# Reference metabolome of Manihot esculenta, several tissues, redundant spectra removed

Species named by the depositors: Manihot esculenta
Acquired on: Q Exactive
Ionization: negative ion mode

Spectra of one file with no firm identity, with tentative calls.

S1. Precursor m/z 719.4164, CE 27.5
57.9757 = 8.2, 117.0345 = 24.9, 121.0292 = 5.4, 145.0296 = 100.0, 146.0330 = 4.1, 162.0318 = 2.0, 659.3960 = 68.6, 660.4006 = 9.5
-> Tentative composition C43H59O9-. (p = 0.79).
Annotated peaks: 117.0345: C8H5O-; 121.0292: C7H5O2-; 145.0296: C9H5O2-; 659.3960: C41H55O7- (C2H4O2 lost)

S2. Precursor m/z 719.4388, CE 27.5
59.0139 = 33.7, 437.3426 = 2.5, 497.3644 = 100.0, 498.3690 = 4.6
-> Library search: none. Formula candidates: C41H59N4O7-, score 0.14; C40H63O11-, score 0.13. Low-mass fragments fit 59.0139 C2H3O2-.

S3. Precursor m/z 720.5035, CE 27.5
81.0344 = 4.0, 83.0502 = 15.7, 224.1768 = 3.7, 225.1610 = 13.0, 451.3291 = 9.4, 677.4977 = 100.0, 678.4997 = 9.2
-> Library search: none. Formula: undetermined. Mass differences fit HNCO to 677.4977. Low-mass fragments fit 83.0502 C5H7O-.

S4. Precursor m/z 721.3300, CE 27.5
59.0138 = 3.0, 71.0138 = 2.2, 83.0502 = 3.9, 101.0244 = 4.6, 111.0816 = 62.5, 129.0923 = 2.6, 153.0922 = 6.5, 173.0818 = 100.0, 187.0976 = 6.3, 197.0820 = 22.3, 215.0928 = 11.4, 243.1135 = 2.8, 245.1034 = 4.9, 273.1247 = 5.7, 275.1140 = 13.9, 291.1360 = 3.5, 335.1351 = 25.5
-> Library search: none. Formula candidates: C34H49N4O13-, score 0.08. Low-mass fragments fit 173.0818 C8H13O4-, 153.0922 C9H13O2-, 111.0816 C7H11O-.

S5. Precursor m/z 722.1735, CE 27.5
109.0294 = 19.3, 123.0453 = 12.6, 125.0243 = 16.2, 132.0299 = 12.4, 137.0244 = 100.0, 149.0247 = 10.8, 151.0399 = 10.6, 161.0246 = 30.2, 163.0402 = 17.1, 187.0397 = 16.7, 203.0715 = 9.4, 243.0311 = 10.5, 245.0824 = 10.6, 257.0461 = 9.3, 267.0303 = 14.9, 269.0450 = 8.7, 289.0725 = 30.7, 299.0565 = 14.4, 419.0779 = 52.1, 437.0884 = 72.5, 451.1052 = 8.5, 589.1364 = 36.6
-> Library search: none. Formula: undetermined. Low-mass fragments fit 125.0243 C6H5O3-, 123.0453 C7H7O2-, 109.0294 C6H5O2-.

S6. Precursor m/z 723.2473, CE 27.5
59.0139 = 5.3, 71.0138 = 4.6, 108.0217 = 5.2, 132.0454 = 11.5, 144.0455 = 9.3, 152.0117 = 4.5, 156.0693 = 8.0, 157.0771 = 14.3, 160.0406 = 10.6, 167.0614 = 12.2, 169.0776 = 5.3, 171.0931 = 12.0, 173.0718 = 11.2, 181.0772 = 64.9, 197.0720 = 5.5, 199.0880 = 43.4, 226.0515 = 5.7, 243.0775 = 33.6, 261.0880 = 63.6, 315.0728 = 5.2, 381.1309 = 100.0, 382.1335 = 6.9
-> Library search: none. Formula: undetermined. Low-mass fragments fit 171.0931 C11H11N2-, 157.0771 C10H9N2-, 59.0139 C2H3O2-.

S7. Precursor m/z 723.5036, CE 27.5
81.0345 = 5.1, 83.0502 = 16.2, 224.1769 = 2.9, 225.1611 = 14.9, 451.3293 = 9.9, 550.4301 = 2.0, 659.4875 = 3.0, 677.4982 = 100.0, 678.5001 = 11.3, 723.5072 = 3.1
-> Tentative composition C37H67N6O8-. (p = 0.73).
Annotated peaks: 81.0345: C5H5O-; 83.0502: C5H7O-; 225.1611: C12H21N2O2-; 677.4982: C36H65N6O6- (CH2O2 lost); 723.5072: C37H67N6O8- precursor

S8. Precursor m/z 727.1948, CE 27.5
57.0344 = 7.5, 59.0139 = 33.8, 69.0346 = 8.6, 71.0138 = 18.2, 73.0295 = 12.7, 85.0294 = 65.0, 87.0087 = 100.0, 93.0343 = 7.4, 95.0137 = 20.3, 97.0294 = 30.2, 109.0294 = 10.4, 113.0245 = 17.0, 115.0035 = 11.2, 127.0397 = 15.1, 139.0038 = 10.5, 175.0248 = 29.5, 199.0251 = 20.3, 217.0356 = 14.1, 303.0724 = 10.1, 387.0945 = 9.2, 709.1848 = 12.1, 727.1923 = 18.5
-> C28H39O22-; most likely C28H40O22 as [M-H]-. No structure assigned. (p = 0.75).
Annotated peaks: 57.0344: C3H5O-; 59.0139: C2H3O2-; 69.0346: C4H5O-; 71.0138: C3H3O2-; 73.0295: C3H5O2-; 85.0294: C4H5O2-; 87.0087: C3H3O3-; 93.0343: C6H5O-; 95.0137: C5H3O2-; 97.0294: C5H5O2-; 109.0294: C6H5O2-; 113.0245: C5H5O3-; 115.0035: C4H3O4-; 127.0397: C6H7O3-; 175.0248: C6H7O6-; 199.0251: C8H7O6-; 217.0356: C8H9O7-; 303.0724: C12H15O9-; 709.1848: C28H37O21- (H2O lost); 727.1923: C28H39O22- precursor

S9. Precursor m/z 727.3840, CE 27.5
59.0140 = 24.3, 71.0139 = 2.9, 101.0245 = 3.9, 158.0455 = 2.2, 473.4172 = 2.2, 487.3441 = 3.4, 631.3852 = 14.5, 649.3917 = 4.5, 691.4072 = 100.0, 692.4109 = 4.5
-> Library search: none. Formula: undetermined. Mass differences fit HCl to 691.4072. Low-mass fragments fit 59.0140 C2H3O2-.

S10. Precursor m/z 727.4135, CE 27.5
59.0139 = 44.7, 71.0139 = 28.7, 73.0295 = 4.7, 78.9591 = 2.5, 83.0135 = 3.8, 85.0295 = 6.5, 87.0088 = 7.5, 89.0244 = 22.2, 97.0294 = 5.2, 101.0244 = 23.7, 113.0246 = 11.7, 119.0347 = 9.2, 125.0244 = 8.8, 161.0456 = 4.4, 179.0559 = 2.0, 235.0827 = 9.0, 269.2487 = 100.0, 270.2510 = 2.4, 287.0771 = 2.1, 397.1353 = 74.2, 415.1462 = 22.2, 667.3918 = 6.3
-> Tentative composition C34H63O16-. (p = 0.58).
Annotated peaks: 59.0139: C2H3O2-; 71.0139: C3H3O2-; 73.0295: C3H5O2-; 85.0295: C4H5O2-; 87.0088: C3H3O3-; 89.0244: C3H5O3-; 97.0294: C5H5O2-; 101.0244: C4H5O3-; 113.0246: C5H5O3-; 119.0347: C4H7O4-; 125.0244: C6H5O3-; 161.0456: C6H9O5-; 235.0827: C9H15O7-; 269.2487: C17H33O2-; 397.1353: C15H25O12-; 415.1462: C15H27O13-; 667.3918: C32H59O14- (C2H4O2 lost)

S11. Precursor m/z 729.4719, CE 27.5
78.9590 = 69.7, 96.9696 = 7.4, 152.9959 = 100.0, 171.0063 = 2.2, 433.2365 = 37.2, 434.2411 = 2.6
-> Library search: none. Formula candidates: C39H70O10P-, score 0.85. The first would be C39H71O10P as [M-H]-. If C39H70O10P-: fragments: 433.2365 C21H38O7P-, 152.9959 C3H6O5P-, 96.9696 H2O4P-, 78.9590 O3P-.

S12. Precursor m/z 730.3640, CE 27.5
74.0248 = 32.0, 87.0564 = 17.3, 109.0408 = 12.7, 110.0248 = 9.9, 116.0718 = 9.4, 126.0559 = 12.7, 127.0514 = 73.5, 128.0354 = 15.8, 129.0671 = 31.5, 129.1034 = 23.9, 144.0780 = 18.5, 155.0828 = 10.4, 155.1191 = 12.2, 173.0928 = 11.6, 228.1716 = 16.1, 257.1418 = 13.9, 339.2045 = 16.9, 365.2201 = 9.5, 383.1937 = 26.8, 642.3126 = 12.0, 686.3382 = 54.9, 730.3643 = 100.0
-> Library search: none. Formula: undetermined. Low-mass fragments fit 173.0928 C7H13N2O3-, 155.1191 C8H15N2O-, 155.0828 C7H11N2O2-, 144.0780 C5H10N3O2-, 129.1034 C6H13N2O-, 129.0671 C5H9N2O2-, 128.0354 C5H6NO3-, 127.0514 C5H7N2O2-, 126.0559 C6H8NO2-, 116.0718 C5H10NO2-, 110.0248 C5H4NO2-, 109.0408 C5H5N2O-, 87.0564 C3H7N2O-, 74.0248 C2H4NO2-.

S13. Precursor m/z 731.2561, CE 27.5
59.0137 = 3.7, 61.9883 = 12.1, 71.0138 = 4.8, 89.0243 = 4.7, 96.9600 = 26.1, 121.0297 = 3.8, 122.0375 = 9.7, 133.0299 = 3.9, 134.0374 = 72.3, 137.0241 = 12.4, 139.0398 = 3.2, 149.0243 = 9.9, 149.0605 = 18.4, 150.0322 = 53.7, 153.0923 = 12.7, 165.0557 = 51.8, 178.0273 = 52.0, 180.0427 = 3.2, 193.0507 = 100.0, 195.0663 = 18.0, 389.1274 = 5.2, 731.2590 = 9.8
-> Tentative composition C36H43O16-. (p = 0.83).
Annotated peaks: 71.0138: C3H3O2-; 89.0243: C3H5O3-; 134.0374: C8H6O2-•; 137.0241: C7H5O3-; 149.0243: C8H5O3-; 149.0605: C9H9O2-; 150.0322: C8H6O3-•; 153.0923: C9H13O2-; 165.0557: C9H9O3-; 178.0273: C9H6O4-•; 193.0507: C10H9O4-; 195.0663: C10H11O4-; 731.2590: C36H43O16- precursor

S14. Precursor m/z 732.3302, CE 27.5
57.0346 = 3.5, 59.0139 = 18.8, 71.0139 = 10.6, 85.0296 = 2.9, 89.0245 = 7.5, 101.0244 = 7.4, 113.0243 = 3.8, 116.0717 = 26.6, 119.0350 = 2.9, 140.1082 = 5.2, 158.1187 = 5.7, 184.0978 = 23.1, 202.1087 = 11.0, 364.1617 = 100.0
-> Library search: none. Formula candidates: C30H54NO19-, score 0.66; C41H51NO9P-, score 0.22. If C30H54NO19-: fragment formulas: 364.1617 C15H26NO9-, 202.1087 C9H16NO4-, 184.0978 C9H14NO3-, 158.1187 C8H16NO2-, 140.1082 C8H14NO-, 116.0717 C5H10NO2-, 101.0244 C4H5O3-, 89.0245 C3H5O3-, 71.0139 C3H3O2-, 59.0139 C2H3O2-.

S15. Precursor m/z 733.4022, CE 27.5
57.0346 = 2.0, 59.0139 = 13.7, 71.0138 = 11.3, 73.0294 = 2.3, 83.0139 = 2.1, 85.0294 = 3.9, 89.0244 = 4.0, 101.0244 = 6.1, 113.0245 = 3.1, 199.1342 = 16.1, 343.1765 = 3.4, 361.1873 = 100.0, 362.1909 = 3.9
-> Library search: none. Formula candidates: C36H61O15-, score 0.73. If C36H61O15-: peaks explained: 361.1873 C17H29O8-, 199.1342 C11H19O3-, 101.0244 C4H5O3-, 89.0244 C3H5O3-, 71.0138 C3H3O2-, 59.0139 C2H3O2-.

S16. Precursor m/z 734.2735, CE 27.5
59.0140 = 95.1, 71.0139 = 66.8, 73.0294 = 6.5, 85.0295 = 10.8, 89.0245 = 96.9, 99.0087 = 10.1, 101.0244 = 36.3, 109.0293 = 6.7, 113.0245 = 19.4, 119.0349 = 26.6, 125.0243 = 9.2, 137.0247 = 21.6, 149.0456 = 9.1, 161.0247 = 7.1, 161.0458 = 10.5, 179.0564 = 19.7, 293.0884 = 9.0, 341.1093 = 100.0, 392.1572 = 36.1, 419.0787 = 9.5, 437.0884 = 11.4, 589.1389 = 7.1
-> Tentative composition C28H48NO21-. (p = 0.54).
Annotated peaks: 59.0140: C2H3O2-; 71.0139: C3H3O2-; 73.0294: C3H5O2-; 85.0295: C4H5O2-; 89.0245: C3H5O3-; 99.0087: C4H3O3-; 101.0244: C4H5O3-; 109.0293: C6H5O2-; 113.0245: C5H5O3-; 119.0349: C4H7O4-; 125.0243: C6H5O3-; 137.0247: C7H5O3-; 149.0456: C5H9O5-; 161.0247: C9H5O3-; 161.0458: C6H9O5-; 179.0564: C6H11O6-; 293.0884: C11H17O9-; 341.1093: C12H21O11-

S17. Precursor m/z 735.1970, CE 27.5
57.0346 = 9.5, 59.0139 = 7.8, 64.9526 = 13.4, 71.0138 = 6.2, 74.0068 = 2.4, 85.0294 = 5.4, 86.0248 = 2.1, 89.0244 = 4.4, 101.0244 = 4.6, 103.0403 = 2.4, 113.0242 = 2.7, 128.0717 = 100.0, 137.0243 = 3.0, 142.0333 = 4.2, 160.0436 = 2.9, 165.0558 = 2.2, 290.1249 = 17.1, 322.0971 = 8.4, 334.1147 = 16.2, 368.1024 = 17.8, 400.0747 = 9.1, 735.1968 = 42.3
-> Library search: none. Formula: undetermined. Low-mass fragments fit 128.0717 C6H10NO2-, 85.0294 C4H5O2-, 71.0138 C3H3O2-, 59.0139 C2H3O2-, 57.0346 C3H5O-.

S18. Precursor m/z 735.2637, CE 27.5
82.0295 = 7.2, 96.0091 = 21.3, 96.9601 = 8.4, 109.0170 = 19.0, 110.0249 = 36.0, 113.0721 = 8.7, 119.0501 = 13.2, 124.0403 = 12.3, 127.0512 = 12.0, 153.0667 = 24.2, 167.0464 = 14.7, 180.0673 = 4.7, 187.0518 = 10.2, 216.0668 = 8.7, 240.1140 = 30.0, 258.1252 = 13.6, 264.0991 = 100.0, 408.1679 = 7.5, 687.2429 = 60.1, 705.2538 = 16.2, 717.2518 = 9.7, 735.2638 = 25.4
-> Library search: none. Formula: undetermined. Mass differences fit CH2O to 705.2538. Low-mass fragments fit 153.0667 C7H9N2O2-, 127.0512 C5H7N2O2-, 124.0403 C6H6NO2-, 113.0721 C5H9N2O-, 110.0249 C5H4NO2-, 96.0091 C4H2NO2-, 82.0295 C4H4NO-.

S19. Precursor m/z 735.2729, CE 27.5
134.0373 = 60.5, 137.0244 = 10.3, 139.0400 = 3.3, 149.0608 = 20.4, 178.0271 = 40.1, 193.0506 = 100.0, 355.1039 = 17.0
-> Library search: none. Formula candidates: C32H47O19-, score 0.58. The first would be C32H48O19 as [M-H]-. If C32H47O19-: fragments: 355.1039 C16H19O9-, 193.0506 C10H9O4-, 149.0608 C9H9O2-, 137.0244 C7H5O3-.

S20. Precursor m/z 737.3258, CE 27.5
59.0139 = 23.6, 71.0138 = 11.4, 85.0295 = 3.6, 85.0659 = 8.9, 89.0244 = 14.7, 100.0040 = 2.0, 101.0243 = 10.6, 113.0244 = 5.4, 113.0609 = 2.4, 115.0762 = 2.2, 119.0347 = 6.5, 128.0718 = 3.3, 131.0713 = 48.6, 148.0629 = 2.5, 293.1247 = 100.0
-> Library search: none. Formula: undetermined. Low-mass fragments fit 131.0713 C6H11O3-, 119.0347 C4H7O4-, 113.0244 C5H5O3-, 101.0243 C4H5O3-, 89.0244 C3H5O3-, 85.0659 C5H9O-, 71.0138 C3H3O2-, 59.0139 C2H3O2-.

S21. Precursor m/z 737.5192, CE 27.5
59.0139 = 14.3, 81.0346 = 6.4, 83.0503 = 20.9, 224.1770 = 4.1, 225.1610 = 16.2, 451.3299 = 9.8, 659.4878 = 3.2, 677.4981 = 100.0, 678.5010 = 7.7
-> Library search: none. Formula: undetermined. Mass differences fit C2H4O2 to 677.4981. Low-mass fragments fit 83.0503 C5H7O-, 81.0346 C5H5O-, 59.0139 C2H3O2-.

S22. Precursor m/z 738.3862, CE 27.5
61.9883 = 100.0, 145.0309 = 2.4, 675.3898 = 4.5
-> Tentative composition C42H52N5O7-. (p = 0.51)
